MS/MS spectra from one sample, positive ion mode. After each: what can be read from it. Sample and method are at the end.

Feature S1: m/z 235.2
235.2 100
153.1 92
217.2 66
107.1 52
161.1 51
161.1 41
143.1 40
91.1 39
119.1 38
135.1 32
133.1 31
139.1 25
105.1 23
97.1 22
The ion is C15H23O2+. tR 227 s.

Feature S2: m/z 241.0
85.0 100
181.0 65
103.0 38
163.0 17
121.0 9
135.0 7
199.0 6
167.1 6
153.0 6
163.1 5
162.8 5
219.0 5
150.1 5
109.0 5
Reads as inorganic or metal-containing ion. Confidence 0.80. tR 172 s.

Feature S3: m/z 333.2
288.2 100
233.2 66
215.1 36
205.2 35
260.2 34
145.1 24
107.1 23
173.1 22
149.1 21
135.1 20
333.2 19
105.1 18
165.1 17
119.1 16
Tentative composition C20H29O4+. Confidence 0.55. tR 225 s.

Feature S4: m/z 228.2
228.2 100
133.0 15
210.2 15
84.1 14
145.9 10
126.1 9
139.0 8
Tentative composition C14H30NO+. A better scan would help confirm this. tR 277 s.

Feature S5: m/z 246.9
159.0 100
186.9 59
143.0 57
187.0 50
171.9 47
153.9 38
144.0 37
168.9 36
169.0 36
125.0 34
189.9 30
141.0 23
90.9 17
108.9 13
Reads as inorganic or metal-containing ion. A better scan would help confirm this. Confidence 0.54. tR 206 s.

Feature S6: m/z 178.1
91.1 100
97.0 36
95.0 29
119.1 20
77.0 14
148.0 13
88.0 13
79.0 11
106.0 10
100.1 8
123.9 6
Tentative composition C11H16NO+. Confidence 0.76. tR 255 s.

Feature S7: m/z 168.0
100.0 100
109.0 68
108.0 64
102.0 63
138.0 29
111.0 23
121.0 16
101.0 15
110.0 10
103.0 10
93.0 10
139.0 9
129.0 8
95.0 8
Likely magnesium adduct ion: MgC5H8N2OS+. Confidence 0.67. tR 179 s.

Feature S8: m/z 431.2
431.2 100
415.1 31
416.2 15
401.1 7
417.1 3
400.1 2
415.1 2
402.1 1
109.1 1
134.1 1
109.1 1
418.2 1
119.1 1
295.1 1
Tentatively CC(C)(C)c1ccc2oc(-c3ccc(-c4nc5cc(C(C)(C)C)ccc5o4)s3)nc2c1 (C26H26N2O2S, [M+H]+). Likely class: Benzoxazoles. Confidence 0.56. tR 317 s.
Possible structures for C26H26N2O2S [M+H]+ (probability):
0.56 CC(C)(C)c1ccc2oc(-c3ccc(-c4nc5cc(C(C)(C)C)ccc5o4)s3)nc2c1
0.05 CC1(C)CCN2CCC(C)(C)c3c2c1cc1cc(-c2nc4ccccc4s2)c(=O)oc31
0.39 other

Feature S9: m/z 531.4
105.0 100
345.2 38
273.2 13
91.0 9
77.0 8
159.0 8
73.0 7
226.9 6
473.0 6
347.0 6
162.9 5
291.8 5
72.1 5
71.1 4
Tentative composition C30H59O5S+. Confidence 0.77. tR 349 s.
Possible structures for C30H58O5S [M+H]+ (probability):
0.30 Didodecyl 3,3'-sulphinylbispropionate, CCCCCCCCCCCCOC(=O)CC[S+]([O-])CCC(=O)OCCCCCCCCCCCC
0.70 other

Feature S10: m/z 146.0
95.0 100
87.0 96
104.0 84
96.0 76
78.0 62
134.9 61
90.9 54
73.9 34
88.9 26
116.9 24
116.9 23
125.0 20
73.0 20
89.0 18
Reads as inorganic or metal-containing ion. A better scan would help confirm this. Confidence 0.71. tR 180 s.

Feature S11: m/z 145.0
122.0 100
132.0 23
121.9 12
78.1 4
Tentative composition C5H2N2NaS+. A better scan would help confirm this. tR 368 s.

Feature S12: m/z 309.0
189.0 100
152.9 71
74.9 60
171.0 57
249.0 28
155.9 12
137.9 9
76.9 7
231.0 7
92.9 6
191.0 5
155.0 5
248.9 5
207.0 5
Reads as inorganic or metal-containing ion. Confidence 0.80. tR 200 s.

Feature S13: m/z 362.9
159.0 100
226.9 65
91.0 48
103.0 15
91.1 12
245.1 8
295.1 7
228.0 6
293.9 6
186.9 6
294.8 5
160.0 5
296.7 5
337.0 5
Reads as inorganic or metal-containing ion. Confidence 0.80. tR 417 s.

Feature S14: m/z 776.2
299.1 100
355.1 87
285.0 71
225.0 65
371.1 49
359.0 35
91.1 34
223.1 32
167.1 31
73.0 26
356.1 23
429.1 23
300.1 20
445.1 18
Reads as siloxane background ion. Confidence 0.95. tR 342 s.

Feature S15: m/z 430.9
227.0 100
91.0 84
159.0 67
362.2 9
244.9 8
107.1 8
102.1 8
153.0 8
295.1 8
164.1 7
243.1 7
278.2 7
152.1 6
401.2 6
Reads as inorganic or metal-containing ion. Confidence 0.80. tR 414 s.

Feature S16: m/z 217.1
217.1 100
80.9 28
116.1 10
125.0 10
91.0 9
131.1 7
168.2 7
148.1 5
Reads as inorganic or metal-containing ion. A better scan would help confirm this. Confidence 0.78. tR 350 s.

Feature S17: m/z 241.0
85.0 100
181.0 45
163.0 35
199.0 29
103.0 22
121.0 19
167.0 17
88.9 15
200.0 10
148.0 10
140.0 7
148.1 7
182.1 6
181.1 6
Reads as inorganic or metal-containing ion. Confidence 0.80. tR 195 s.

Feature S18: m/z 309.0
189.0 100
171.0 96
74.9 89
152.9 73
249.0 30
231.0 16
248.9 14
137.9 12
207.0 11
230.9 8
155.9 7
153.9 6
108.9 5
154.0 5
Reads as inorganic or metal-containing ion. Confidence 0.80. tR 176 s.

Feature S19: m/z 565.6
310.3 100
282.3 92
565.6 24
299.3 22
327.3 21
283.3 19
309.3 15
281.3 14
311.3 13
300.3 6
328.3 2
Tentatively N-[2-(hexadecanoylamino)ethyl]octadecanamide, CCCCCCCCCCCCCCCCCC(=O)NCCNC(=O)CCCCCCCCCCCCCCC or a related isomer (C36H72N2O2, [M+H]+). A better scan would help confirm this. Confidence 0.59. tR 337 s.
Possible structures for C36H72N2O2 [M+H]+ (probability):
0.59 N-[2-(hexadecanoylamino)ethyl]octadecanamide, CCCCCCCCCCCCCCCCCC(=O)NCCNC(=O)CCCCCCCCCCCCCCC
0.41 other

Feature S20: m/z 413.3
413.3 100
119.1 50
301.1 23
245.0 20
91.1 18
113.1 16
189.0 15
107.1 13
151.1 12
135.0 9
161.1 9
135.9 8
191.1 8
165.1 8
The ion is C24H38NaO4+. A better scan would help confirm this. tR 313 s.

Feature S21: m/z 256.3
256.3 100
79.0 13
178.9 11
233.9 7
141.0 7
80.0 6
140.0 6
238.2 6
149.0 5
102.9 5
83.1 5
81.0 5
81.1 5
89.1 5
Tentative composition C16H34NO+. A better scan would help confirm this. tR 301 s.

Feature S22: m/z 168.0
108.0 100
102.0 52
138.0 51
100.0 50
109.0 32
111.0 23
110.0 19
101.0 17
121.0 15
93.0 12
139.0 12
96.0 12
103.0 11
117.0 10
Likely magnesium adduct ion: MgC5H8N2OS+. Confidence 0.67. tR 208 s.

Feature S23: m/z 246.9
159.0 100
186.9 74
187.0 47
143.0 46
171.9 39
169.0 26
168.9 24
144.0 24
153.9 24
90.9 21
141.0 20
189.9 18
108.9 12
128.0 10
Reads as inorganic or metal-containing ion. A better scan would help confirm this. Confidence 0.51. tR 174 s.

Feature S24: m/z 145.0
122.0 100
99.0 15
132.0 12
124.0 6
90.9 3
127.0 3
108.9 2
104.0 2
Tentative composition C5H2N2NaS+. A better scan would help confirm this. tR 426 s.

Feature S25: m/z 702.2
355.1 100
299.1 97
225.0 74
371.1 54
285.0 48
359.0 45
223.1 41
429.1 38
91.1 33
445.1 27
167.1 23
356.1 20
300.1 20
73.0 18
Reads as siloxane background ion. Confidence 0.95. tR 322 s.

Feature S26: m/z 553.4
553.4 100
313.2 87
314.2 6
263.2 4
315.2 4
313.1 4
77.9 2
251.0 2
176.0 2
Tentative composition C30H58NaO5S+. Confidence 0.71. tR 349 s.
Possible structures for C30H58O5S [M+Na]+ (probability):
0.37 Didodecyl 3,3'-sulphinylbispropionate, CCCCCCCCCCCCOC(=O)CC[S+]([O-])CCC(=O)OCCCCCCCCCCCC
0.63 other

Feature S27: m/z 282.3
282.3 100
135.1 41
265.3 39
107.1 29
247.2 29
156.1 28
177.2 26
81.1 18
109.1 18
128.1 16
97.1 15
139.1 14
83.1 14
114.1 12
The ion is C18H36NO+. Confidence 0.97. tR 277 s.

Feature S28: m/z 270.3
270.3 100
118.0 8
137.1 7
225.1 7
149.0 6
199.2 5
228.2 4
Tentative composition C17H36NO+. A better scan would help confirm this. tR 307 s.

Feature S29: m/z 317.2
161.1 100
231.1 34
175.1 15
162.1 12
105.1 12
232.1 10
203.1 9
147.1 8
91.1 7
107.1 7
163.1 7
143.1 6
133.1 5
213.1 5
Likely formula C19H24O4 ([M+H]+, ion C19H25O4+). Confidence 0.76. tR 235 s.
Possible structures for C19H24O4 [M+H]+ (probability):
0.06 C=C(C)C(=O)OC1CCC2C(=O)c3occ(C)c3CC2(C)C1C
0.06 C=C(C)C(=O)OC1c2c(C)coc2C(=O)C2CCCC(C)C21C
0.88 other

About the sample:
Acquired on: Maxis II HD Bruker q-TOF
Study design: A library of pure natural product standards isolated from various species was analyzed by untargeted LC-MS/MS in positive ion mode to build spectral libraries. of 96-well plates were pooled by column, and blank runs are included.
Sample: run type: standard
Project: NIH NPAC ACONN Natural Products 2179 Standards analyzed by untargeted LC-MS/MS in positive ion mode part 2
